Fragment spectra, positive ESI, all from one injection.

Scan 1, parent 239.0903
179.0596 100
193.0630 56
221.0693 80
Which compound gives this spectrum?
Ion formula probably C12H15O5+. This scan alone may not settle the call. Much of the strong signal is not assigned to this ion. RT = 613 s

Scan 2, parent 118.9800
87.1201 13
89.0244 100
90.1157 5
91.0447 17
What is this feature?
Likely inorganic or metal-containing ion. This scan alone may not settle the call. (p = 0.78). RT = 613 s

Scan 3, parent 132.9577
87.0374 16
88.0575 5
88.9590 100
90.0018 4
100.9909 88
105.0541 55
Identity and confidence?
Likely inorganic or metal-containing ion. This scan alone may not settle the call. (p = 0.76). RT = 613 s

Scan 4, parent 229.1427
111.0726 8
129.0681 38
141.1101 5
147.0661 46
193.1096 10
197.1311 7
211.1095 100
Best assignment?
Ion formula probably C12H21O4+. This scan alone may not settle the call. Much of the strong signal is not assigned to this ion. RT = 614 s

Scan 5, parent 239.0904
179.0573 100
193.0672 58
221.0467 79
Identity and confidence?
Ion formula probably C12H15O5+. This scan alone may not settle the call. Much of the strong signal is not assigned to this ion. RT = 614 s

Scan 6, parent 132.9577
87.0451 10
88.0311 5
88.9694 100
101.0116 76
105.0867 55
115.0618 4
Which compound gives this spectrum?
Likely inorganic or metal-containing ion. This scan alone may not settle the call. (p = 0.76). RT = 614 s

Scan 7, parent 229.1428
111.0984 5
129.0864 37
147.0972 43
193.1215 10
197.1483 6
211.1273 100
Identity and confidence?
Ion formula probably C12H21O4+. This scan alone may not settle the call. Much of the strong signal is not assigned to this ion. RT = 615 s

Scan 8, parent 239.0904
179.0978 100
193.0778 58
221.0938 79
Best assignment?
Ion formula probably C12H15O5+. This scan alone may not settle the call. Much of the strong signal is not assigned to this ion. RT = 615 s

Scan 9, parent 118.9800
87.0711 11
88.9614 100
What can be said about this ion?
Likely inorganic or metal-containing ion. This scan alone may not settle the call. (p = 0.78). RT = 615 s

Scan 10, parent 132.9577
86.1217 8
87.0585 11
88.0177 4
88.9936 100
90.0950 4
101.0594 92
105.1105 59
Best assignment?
Likely inorganic or metal-containing ion. This scan alone may not settle the call. (p = 0.74). RT = 615 s

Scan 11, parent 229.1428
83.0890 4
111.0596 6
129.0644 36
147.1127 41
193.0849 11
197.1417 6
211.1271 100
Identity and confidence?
Ion formula probably C12H21O4+. This scan alone may not settle the call. Much of the strong signal is not assigned to this ion. RT = 615 s

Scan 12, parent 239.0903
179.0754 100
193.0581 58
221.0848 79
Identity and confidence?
Ion formula probably C12H15O5+. This scan alone may not settle the call. Much of the strong signal is not assigned to this ion. RT = 616 s

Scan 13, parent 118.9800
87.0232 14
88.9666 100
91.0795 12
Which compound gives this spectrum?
Likely inorganic or metal-containing ion. This scan alone may not settle the call. (p = 0.78). RT = 616 s

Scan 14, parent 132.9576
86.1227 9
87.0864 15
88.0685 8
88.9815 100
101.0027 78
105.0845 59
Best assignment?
Likely inorganic or metal-containing ion. This scan alone may not settle the call. (p = 0.75). RT = 616 s

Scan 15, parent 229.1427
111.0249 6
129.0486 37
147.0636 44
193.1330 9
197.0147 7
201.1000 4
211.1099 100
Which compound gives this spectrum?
Ion formula probably C12H21O4+. This scan alone may not settle the call. Much of the strong signal is not assigned to this ion. RT = 616 s

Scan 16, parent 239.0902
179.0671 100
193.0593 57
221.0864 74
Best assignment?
Ion formula probably C12H15O5+. This scan alone may not settle the call. Much of the strong signal is not assigned to this ion. RT = 617 s

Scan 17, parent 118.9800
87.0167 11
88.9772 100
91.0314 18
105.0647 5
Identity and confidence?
Likely inorganic or metal-containing ion. This scan alone may not settle the call. (p = 0.78). RT = 617 s

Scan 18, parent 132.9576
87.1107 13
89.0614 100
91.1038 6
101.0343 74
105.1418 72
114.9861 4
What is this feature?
Likely inorganic or metal-containing ion. This scan alone may not settle the call. (p = 0.69). RT = 617 s

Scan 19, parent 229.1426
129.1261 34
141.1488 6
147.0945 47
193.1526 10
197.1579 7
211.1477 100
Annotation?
Ion formula probably C12H21O4+. This scan alone may not settle the call. Much of the strong signal is not assigned to this ion. RT = 617 s

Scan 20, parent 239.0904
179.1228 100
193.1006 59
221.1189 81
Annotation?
Ion formula probably C12H15O5+. This scan alone may not settle the call. Much of the strong signal is not assigned to this ion. RT = 618 s

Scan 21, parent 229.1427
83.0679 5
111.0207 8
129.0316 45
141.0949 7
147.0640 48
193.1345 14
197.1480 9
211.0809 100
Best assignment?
Ion formula probably C12H21O4+. This scan alone may not settle the call. Much of the strong signal is not assigned to this ion. RT = 618 s

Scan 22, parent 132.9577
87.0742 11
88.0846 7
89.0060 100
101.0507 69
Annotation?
Likely inorganic or metal-containing ion. This scan alone may not settle the call. (p = 0.75). RT = 618 s

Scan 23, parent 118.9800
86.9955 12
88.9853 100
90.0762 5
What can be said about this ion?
Likely inorganic or metal-containing ion. This scan alone may not settle the call. (p = 0.78). RT = 618 s

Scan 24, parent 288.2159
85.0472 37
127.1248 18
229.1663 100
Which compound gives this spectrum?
Ion formula probably C15H30NO4+. This scan alone may not settle the call. (p = 0.79). RT = 619 s

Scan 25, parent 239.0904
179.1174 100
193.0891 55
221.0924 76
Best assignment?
Ion formula probably C12H15O5+. This scan alone may not settle the call. Much of the strong signal is not assigned to this ion. RT = 619 s

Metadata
Organism or sample type: Homo sapiens
Mass spectrometer: LTQ Orbitrap Velos (Thermo Scientific)
Run details: material: maternal plasma
Data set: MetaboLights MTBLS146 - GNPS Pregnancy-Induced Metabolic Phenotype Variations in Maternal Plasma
